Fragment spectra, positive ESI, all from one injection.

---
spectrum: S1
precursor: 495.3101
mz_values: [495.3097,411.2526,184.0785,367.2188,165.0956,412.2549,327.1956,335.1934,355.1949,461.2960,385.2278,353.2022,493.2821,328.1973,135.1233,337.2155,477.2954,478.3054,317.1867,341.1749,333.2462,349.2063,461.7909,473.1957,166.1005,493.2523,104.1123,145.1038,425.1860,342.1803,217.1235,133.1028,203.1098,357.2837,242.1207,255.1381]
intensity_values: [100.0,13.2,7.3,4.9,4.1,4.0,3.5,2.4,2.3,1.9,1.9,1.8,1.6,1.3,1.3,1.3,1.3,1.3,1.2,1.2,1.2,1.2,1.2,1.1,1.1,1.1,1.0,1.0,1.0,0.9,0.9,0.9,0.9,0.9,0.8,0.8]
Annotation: Small ions: 133.1028 C10H13+. No confident formula. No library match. RT = 6.4 min

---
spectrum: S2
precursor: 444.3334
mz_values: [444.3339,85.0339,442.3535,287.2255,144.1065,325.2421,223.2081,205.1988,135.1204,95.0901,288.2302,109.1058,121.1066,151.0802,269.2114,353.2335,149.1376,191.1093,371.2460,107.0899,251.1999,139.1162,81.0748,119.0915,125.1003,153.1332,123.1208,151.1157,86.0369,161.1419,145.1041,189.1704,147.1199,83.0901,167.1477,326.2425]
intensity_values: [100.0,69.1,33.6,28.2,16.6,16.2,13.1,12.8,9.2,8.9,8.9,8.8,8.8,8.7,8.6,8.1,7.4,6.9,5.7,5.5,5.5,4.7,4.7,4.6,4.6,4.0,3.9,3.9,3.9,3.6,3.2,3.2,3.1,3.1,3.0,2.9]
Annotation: Tentative composition C24H46NO6+. RT = 6.0 min

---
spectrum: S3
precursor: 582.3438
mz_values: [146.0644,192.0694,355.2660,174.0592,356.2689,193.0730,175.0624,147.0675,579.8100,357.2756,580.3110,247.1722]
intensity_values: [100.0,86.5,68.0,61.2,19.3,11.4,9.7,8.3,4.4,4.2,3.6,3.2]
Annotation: Composition C34H48NO7+; not identified further. This scan alone may not settle the call. Much of the strong signal is not assigned to this ion. RT = 6.3 min

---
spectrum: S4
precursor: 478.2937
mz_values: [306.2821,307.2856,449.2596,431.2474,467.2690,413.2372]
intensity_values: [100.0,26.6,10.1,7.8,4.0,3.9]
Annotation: [M+H]+ of C23H44NO7P; a weak lead is GP-NAE 18:2, CCCCCC=CCC=CCCCCCCCC(=O)NCCOP(=O)(O)OCC(O)CO or something close to it. Class: Glycerophospholipids. RT = 6.2 min.
Structure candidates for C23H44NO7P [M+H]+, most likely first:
  GP-NAE 18:2, CCCCCC=CCC=CCCCCCCCC(=O)NCCOP(=O)(O)OCC(O)CO 65%
  other 35%
Assigned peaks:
  306.2821 = C20H36NO+

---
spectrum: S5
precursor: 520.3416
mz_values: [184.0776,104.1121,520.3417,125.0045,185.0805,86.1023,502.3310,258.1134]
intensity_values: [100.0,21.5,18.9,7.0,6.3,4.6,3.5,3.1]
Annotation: C26H51NO7P+; most likely C26H50NO7P as [M+H]+. No structure assigned. Class: Glycerophospholipids. RT = 6.4 min.
Assigned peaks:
  184.0776 = C12H10NO+
  520.3417 = precursor

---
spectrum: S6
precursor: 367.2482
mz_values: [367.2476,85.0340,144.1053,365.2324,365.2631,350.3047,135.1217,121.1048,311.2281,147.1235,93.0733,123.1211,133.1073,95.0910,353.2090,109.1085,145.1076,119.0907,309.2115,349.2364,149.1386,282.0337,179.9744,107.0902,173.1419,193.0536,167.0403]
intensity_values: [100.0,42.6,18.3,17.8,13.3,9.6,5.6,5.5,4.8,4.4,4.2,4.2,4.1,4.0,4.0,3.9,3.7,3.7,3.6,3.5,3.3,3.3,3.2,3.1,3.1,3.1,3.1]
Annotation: Tentative composition C21H35O5+. This scan alone may not settle the call. RT = 6.0 min

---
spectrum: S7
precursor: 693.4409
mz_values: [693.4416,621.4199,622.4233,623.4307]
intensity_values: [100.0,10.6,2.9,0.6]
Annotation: C33H66NaO13+; most likely C33H66O13 as [M+Na]+. No structure assigned. Another ion of the same compound would help confirm this. RT = 6.1 min

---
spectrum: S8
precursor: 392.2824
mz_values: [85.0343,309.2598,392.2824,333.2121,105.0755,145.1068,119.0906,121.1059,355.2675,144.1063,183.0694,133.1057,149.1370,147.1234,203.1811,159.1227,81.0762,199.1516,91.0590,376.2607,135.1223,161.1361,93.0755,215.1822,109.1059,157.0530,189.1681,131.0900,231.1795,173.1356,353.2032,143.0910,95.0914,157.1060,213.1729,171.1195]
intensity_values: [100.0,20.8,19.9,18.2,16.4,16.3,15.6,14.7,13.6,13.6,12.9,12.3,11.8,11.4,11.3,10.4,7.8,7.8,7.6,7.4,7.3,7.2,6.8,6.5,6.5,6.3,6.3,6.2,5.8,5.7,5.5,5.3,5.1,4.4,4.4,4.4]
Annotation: Tentative composition C23H38NO4+. Much of the strong signal is not assigned to this ion. RT = 6.0 min

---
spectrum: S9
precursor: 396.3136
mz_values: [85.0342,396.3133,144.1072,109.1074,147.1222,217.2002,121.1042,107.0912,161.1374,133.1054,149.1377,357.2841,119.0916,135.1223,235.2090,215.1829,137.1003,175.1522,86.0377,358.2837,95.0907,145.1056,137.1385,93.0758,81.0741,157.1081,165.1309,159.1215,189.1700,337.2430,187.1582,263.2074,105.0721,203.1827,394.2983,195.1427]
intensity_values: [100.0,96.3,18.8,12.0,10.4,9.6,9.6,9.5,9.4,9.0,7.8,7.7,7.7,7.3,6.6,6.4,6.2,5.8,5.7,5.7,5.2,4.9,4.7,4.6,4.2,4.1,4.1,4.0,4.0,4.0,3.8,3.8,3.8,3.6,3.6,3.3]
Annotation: Tentative composition C23H42NO4+. This scan alone may not settle the call. Much of the strong signal is not assigned to this ion. RT = 6.2 min

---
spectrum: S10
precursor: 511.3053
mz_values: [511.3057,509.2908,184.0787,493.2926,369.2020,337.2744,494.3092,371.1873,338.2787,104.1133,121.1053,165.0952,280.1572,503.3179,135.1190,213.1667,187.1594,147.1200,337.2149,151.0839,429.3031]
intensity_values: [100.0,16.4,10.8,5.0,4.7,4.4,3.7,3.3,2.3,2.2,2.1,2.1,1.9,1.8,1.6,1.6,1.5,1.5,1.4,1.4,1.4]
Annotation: C29H44NaO6+; most likely C29H44O6 as [M+Na]+. No structure assigned. RT = 6.5 min

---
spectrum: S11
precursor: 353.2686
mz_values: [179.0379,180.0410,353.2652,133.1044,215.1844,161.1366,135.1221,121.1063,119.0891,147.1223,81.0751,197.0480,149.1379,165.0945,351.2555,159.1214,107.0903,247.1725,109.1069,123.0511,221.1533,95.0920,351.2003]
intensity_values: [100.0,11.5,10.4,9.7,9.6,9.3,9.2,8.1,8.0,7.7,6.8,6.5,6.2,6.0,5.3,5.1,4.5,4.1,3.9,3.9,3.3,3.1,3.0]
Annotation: Tentative composition C21H37O4+. This scan alone may not settle the call. Much of the strong signal is not assigned to this ion. RT = 6.4 min

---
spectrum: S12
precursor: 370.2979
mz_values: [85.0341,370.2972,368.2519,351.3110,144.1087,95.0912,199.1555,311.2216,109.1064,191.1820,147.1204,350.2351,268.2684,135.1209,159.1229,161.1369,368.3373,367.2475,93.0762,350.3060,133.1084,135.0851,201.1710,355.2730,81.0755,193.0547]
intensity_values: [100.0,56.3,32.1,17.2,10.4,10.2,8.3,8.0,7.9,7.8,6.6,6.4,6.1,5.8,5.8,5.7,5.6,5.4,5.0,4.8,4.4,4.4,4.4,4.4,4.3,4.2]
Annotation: Tentative composition C21H40NO4+. This scan alone may not settle the call. Much of the strong signal is not assigned to this ion. RT = 6.0 min

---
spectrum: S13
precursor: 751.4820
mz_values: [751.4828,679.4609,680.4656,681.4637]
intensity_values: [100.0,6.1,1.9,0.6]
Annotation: Tentative composition C36H72NaO14+. Another ion of the same compound would help confirm this. RT = 6.3 min

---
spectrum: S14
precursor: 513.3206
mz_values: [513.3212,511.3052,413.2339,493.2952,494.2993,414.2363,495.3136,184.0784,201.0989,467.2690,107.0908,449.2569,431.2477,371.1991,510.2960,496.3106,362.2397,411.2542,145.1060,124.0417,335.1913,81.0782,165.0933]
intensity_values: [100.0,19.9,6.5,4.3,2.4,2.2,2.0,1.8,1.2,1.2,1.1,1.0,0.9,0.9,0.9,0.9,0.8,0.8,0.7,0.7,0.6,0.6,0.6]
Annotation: No confident formula. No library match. RT = 6.3 min

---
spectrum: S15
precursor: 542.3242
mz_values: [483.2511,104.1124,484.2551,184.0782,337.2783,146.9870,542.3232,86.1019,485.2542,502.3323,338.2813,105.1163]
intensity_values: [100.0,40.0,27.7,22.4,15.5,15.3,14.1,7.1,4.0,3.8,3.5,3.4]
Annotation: C26H50NNaO7P+; most likely C26H50NO7P as [M+Na]+. No structure assigned. Class: Glycerophospholipids. RT = 6.5 min.
Assigned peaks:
  184.0782 = C12H10NO+
  483.2511 = C23H41NaO7P+

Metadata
Source: Mus musculus
Mass spectrometer: impact
Time: day 10 post-infection
Extract: 50% methanol
Health: healthy
Method: LC-MS C18 positive ESI, maXis Impact
Material: feces
Treatment: uninfected control
Infection phase: post
Latitude and longitude as deposited: 32.84 N, 117.26 W
Accession: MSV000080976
